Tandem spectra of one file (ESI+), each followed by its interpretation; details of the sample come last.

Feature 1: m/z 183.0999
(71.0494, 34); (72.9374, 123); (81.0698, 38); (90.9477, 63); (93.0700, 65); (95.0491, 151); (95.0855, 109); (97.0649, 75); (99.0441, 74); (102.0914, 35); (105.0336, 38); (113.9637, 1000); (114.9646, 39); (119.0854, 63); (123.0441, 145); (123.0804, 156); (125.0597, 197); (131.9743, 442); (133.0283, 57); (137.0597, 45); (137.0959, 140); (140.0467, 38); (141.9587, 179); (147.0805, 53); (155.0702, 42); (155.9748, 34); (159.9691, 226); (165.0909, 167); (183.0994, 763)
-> Fragments with one fitting formula: 119.0854 C9H11+, 95.0855 C7H11+, 93.0700 C7H9+. No formula scored well. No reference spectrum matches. Elutes at 50 s.

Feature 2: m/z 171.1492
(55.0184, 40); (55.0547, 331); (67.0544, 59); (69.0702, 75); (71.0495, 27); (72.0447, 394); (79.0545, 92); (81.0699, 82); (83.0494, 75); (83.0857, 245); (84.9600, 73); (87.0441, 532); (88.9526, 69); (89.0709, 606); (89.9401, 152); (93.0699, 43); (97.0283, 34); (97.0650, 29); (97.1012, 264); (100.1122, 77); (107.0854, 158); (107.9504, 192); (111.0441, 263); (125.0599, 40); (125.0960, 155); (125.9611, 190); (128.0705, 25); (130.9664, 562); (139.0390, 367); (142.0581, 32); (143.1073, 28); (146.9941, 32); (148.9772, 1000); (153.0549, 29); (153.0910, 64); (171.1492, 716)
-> Likely formula C9H18N2O ([M+H]+, ion C9H19N2O+). Some main peaks are unassigned, so the spectrum may be mixed. Elutes at 30 s.

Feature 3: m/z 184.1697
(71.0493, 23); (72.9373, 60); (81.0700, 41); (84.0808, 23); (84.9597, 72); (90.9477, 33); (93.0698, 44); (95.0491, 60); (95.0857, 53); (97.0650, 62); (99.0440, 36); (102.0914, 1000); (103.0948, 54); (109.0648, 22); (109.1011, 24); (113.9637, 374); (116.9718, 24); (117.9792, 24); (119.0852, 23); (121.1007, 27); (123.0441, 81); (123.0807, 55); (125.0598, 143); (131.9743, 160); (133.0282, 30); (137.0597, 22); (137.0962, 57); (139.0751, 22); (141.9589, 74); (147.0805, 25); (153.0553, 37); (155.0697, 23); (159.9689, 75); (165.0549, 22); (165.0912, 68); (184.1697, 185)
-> Likely formula C11H21NO ([M+H]+, ion C11H22NO+). Elutes at 32 s.
Peak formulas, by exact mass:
184.1697 precursor
102.0914 C5H12NO+ loss of C6H10
97.0650 C6H9O+ loss of C5H13N
95.0857 C7H11+ loss of C4H11NO
95.0491 C6H7O+ loss of C5H15N
93.0698 C7H9+ loss of C4H13NO
81.0700 C6H9+

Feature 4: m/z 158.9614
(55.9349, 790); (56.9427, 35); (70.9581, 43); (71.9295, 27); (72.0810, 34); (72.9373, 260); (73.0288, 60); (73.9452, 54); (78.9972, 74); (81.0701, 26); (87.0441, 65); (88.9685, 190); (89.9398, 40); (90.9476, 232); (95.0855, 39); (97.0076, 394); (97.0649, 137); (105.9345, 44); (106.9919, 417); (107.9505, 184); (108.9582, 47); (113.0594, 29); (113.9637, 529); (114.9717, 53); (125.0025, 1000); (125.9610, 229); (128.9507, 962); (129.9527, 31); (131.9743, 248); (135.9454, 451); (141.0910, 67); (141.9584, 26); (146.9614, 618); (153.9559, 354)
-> Reads as inorganic or metal-containing ion. Elutes at 45 s.

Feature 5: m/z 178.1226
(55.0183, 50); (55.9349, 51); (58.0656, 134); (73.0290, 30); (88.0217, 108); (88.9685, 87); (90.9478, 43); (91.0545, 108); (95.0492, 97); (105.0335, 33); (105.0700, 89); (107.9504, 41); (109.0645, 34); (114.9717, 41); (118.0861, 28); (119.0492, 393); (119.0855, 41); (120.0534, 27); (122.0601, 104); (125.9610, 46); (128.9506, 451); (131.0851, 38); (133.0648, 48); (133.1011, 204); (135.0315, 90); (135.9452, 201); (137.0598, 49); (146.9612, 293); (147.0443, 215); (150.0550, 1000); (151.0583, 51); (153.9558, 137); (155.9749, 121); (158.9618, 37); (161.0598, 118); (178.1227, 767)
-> Likely formula C11H15NO ([M+H]+, ion C11H16NO+). Some main peaks are unassigned, so the spectrum may be mixed. Elutes at 51 s.

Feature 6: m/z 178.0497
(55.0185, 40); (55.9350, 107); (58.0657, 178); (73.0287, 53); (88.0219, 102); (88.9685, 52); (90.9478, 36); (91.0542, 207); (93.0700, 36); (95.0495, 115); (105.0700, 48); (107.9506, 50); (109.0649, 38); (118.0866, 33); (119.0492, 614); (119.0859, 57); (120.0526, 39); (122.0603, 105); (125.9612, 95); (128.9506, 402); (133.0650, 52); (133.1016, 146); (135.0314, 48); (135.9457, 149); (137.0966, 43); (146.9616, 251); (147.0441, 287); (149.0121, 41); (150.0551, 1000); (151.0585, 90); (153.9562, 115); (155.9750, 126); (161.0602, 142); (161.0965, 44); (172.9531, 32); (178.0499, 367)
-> Best ion formula, uncertain: C9H8NO3+. Elutes at 33 s.
Peak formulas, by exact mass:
178.0499 precursor
150.0551 C8H8NO2+ loss of CO
122.0603 C7H8NO+ loss of C2O2
119.0492 C8H7O+ loss of CHNO2
95.0495 C6H7O+ loss of C3HNO2
91.0542 C7H7+ loss of C2HNO3
73.0287 C3H5O2+
55.0185 C3H3O+

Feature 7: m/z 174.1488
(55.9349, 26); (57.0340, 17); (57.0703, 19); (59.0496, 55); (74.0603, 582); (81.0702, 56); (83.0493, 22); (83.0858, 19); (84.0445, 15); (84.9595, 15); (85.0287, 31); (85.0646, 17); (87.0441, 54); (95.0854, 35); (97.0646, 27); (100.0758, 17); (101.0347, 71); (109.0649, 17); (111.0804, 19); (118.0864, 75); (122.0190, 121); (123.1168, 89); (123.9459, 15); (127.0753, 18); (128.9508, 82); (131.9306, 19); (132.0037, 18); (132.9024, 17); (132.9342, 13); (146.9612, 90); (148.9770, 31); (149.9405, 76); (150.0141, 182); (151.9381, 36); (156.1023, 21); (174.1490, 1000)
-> Likely CC1(C)CC(O)CC(C)(C)N1O or a close isomer (C9H19NO2, [M+H]+). Elutes at 32 s.

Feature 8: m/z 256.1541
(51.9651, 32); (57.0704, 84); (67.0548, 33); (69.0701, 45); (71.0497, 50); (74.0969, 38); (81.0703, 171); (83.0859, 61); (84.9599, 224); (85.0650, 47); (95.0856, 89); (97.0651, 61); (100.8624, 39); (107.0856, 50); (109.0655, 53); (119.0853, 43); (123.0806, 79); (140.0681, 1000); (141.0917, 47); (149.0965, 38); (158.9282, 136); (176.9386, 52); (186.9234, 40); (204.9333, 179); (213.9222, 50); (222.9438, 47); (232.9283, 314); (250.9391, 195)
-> Best ion formula, uncertain: C13H22NO4+. A better scan would help confirm this. Some main peaks are unassigned, so the spectrum may be mixed. Elutes at 42 s.

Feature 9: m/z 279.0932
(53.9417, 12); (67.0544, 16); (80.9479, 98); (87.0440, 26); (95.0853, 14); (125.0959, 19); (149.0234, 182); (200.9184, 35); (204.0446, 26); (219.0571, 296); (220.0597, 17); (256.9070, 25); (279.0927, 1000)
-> Composition C18H16OP+; not identified further. Elutes at 44 s.

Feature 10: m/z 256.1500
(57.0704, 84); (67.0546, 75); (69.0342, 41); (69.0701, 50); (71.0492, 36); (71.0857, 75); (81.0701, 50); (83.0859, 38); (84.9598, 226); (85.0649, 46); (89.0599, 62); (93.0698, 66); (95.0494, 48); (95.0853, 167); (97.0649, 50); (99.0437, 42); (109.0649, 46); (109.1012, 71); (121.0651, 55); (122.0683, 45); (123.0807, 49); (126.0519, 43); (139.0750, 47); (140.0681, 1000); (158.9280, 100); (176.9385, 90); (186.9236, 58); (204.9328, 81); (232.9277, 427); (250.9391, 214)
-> Best ion formula, uncertain: C11H23NNaO4+. Another ion of the same compound would help confirm this. Elutes at 31 s.
Peak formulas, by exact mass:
140.0681 C5H11NNaO2+
139.0750 C8H11O2+
126.0519 C4H9NNaO2+
123.0807 C8H11O+
121.0651 C8H9O+
109.1012 C8H13+
109.0649 C7H9O+
99.0437 C5H7O2+
97.0649 C6H9O+
95.0853 C7H11+
95.0494 C6H7O+
93.0698 C7H9+
89.0599 C4H9O2+
85.0649 C5H9O+
81.0701 C6H9+
71.0857 C5H11+
69.0701 C5H9+
69.0342 C4H5O+
67.0546 C5H7+
57.0704 C4H9+

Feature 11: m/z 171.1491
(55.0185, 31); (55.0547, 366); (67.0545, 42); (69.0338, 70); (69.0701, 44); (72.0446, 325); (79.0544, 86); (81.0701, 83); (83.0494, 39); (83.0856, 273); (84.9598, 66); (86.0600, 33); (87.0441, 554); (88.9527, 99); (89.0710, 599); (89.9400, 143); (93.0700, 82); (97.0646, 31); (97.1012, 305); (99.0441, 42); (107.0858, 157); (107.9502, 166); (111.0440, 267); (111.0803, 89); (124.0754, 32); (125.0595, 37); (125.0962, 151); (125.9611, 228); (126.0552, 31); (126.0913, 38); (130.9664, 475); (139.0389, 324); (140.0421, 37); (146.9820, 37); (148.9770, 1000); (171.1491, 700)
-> Composition C9H19N2O+; not identified further. A better scan would help confirm this. Some main peaks are unassigned, so the spectrum may be mixed. Elutes at 50 s.

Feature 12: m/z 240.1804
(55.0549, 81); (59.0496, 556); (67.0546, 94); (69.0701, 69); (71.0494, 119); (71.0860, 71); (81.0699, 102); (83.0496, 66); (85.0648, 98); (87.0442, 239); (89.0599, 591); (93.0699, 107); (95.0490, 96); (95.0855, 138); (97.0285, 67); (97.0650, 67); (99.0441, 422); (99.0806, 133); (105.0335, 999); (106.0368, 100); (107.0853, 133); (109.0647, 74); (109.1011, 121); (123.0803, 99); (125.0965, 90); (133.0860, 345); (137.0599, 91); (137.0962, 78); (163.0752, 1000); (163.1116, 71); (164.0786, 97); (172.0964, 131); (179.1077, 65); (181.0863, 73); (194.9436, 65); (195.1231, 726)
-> Best ion formula, uncertain: C10H26NO5+. Elutes at 31 s.
Chance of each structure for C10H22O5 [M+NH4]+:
3,6,9,12-Tetraoxatetradecan-1-ol, CCOCCOCCOCCOCCO: 26%
Tetraglyme, COCCOCCOCCOCCOC: 5%
something else: 69%
Peak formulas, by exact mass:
195.1231 C8H19O5+ loss of C2H7N
137.0962 C9H13O+
125.0965 C8H13O+
123.0803 C8H11O+
109.1011 C8H13+
109.0647 C7H9O+
107.0853 C8H11+
99.0806 C6H11O+
99.0441 C5H7O2+
97.0650 C6H9O+
97.0285 C5H5O2+
95.0855 C7H11+
95.0490 C6H7O+
93.0699 C7H9+
89.0599 C4H9O2+
87.0442 C4H7O2+
85.0648 C5H9O+
83.0496 C5H7O+
81.0699 C6H9+
71.0860 C5H11+
71.0494 C4H7O+
69.0701 C5H9+
67.0546 C5H7+
59.0496 C3H7O+
55.0549 C4H7+

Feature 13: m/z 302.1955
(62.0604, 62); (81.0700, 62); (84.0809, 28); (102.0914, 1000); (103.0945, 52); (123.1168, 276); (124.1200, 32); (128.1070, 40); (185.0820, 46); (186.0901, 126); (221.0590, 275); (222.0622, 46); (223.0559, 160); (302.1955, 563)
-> [M+H]+ of C15H27NO5; best candidate, uncertain: CC1(C)CC(OC(=O)CCC(=O)O)CC(C)(C)N1CCO. Elutes at 37 s.
Chance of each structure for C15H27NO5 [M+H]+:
CC1(C)CC(OC(=O)CCC(=O)O)CC(C)(C)N1CCO: 52%
CCON1C(C)(C)CC(OC(=O)CCC(=O)O)CC1(C)C: 3%
something else: 45%
Peak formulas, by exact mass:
302.1955 precursor
185.0820 C9H13O4+
123.1168 C9H15+
102.0914 C5H12NO+
81.0700 C6H9+
62.0604 C2H8NO+

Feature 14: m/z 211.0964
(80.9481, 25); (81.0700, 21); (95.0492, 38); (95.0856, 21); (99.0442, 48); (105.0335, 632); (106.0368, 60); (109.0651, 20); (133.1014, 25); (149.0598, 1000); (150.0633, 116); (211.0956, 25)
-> [M+H]+ of C11H14O4; a weak lead is 2-(2-Hydroxyethoxy)ethyl benzoate, O=C(OCCOCCO)c1ccccc1 or something close to it. Likely class: Benzene and substituted derivatives. Elutes at 45 s.
Chance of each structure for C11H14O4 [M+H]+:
2-(2-Hydroxyethoxy)ethyl benzoate, O=C(OCCOCCO)c1ccccc1: 44%
something else: 56%
Peak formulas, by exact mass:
211.0956 precursor
149.0598 C9H9O2+ loss of C2H6O2
105.0335 C7H5O+
99.0442 C5H7O2+

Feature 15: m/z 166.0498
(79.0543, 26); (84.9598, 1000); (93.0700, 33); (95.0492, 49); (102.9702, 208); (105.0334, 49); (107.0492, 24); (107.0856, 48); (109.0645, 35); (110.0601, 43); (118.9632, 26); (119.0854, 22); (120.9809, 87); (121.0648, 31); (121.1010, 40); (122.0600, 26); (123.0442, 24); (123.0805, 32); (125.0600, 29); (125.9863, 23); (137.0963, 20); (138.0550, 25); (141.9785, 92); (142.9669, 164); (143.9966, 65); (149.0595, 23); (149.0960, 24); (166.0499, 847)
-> Best ion formula, uncertain: C8H8NO3+. A better scan would help confirm this. Some main peaks are unassigned, so the spectrum may be mixed. Elutes at 50 s.

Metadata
Acquired on: Q Exactive
This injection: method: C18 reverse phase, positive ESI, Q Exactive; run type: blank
